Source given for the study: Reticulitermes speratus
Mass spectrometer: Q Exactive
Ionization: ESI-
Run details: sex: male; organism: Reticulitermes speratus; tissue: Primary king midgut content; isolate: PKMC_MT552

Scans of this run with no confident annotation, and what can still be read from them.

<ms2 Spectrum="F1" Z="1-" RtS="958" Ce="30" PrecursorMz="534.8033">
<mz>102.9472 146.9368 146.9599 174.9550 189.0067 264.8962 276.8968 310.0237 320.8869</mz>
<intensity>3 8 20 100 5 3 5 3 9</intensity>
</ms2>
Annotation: Reads as inorganic or metal-containing ion. (p = 0.80)

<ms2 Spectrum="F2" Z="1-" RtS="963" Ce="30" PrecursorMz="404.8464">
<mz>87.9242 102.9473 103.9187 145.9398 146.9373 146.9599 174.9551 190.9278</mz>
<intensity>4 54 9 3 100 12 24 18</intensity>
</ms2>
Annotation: Reads as inorganic or metal-containing ion. (p = 0.80)

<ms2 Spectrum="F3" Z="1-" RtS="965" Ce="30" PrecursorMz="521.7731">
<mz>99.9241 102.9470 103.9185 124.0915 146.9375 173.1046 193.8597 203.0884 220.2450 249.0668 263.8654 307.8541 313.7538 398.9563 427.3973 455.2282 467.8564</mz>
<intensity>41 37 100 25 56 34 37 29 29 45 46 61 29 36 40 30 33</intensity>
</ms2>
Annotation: Reads as inorganic or metal-containing ion. (p = 0.65)

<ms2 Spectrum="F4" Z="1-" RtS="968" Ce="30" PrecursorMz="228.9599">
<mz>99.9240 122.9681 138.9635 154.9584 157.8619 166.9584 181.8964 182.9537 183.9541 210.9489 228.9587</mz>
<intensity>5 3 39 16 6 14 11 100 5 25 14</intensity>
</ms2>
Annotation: Reads as inorganic or metal-containing ion. (p = 0.80)

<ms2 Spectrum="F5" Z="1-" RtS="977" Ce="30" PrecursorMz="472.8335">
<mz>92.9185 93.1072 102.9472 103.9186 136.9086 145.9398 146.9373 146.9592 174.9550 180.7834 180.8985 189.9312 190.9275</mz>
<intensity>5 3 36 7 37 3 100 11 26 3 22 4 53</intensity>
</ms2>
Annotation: Reads as inorganic or metal-containing ion. (p = 0.80)

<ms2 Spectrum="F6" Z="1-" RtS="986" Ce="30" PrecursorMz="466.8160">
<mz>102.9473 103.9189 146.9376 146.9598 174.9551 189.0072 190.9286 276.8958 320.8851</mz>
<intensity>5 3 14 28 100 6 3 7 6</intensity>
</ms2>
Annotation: Reads as inorganic or metal-containing ion. (p = 0.80)

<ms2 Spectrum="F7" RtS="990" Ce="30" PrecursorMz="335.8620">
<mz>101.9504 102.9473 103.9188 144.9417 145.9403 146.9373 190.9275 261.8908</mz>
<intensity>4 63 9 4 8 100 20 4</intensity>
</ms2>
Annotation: Reads as inorganic or metal-containing ion. (p = 0.80)

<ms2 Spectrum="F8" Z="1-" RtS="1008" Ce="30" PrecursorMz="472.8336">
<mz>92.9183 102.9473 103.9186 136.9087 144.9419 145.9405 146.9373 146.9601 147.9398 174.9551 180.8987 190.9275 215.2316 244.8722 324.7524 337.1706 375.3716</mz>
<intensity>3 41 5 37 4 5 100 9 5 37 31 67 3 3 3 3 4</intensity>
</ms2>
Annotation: Reads as inorganic or metal-containing ion. (p = 0.80)

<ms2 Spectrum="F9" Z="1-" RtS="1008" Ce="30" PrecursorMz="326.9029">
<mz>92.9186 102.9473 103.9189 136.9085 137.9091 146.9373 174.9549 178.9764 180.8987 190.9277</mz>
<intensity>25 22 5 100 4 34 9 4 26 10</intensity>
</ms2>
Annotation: Reads as inorganic or metal-containing ion. (p = 0.80)

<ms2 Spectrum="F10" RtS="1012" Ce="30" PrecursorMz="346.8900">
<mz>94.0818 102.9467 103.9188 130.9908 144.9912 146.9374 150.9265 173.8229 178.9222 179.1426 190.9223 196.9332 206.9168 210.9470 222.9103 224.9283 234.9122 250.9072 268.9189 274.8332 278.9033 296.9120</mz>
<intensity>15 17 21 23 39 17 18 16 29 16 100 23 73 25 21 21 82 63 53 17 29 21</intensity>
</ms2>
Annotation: Reads as inorganic or metal-containing ion. (p = 0.80)

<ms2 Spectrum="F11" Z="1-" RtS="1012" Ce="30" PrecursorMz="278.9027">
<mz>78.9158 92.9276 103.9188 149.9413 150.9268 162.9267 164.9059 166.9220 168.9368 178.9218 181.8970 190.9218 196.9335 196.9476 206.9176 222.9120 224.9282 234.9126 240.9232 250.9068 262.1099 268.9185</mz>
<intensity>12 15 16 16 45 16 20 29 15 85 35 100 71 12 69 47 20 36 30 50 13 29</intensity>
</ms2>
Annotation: Reads as inorganic or metal-containing ion. (p = 0.80)

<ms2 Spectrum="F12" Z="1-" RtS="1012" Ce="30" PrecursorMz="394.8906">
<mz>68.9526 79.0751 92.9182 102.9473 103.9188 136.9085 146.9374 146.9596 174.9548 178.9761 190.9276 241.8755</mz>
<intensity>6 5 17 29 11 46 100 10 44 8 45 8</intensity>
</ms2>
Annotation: Reads as inorganic or metal-containing ion. (p = 0.80)

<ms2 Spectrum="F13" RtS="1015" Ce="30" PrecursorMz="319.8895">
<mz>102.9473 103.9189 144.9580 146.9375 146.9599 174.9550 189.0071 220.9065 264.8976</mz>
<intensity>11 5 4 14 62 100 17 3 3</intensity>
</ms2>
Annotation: Reads as inorganic or metal-containing ion. (p = 0.80)

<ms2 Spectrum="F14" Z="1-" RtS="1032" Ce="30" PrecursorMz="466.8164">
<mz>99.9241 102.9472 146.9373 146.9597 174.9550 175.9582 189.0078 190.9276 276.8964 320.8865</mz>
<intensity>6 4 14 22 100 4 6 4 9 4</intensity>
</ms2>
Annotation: Reads as inorganic or metal-containing ion. (p = 0.80)

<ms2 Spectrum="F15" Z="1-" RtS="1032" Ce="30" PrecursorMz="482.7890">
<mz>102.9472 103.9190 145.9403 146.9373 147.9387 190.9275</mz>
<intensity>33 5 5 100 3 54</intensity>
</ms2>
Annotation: Reads as inorganic or metal-containing ion. (p = 0.80)

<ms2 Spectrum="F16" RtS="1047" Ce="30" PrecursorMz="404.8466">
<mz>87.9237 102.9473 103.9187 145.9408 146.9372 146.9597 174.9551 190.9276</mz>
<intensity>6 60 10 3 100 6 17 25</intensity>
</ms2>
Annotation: Reads as inorganic or metal-containing ion. (p = 0.80)

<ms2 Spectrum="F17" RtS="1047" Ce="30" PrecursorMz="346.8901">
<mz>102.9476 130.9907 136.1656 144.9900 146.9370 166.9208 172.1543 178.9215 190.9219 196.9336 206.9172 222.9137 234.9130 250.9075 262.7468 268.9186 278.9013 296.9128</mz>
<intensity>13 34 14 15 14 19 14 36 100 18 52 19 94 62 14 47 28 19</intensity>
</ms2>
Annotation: Reads as inorganic or metal-containing ion. (p = 0.80)

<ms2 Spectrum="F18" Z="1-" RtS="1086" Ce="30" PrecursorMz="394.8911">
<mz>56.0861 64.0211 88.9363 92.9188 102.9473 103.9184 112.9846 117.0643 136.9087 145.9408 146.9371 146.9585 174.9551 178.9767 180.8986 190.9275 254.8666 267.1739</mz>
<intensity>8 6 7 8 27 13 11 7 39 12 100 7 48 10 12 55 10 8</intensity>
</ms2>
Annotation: Reads as inorganic or metal-containing ion. (p = 0.80)

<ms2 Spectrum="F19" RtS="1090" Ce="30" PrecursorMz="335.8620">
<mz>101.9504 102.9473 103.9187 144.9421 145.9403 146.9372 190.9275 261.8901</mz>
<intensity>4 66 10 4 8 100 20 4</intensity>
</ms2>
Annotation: Reads as inorganic or metal-containing ion. (p = 0.80)
